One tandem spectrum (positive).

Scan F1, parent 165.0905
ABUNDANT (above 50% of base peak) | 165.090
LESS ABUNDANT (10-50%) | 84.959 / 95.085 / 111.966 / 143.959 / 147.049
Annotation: Ion formula probably C10H13O2+. Elutes at 2.7 min.

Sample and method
Acquired on: maXis
Study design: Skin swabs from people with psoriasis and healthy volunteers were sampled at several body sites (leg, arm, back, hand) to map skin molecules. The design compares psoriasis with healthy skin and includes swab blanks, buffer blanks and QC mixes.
Run type: blank
Study: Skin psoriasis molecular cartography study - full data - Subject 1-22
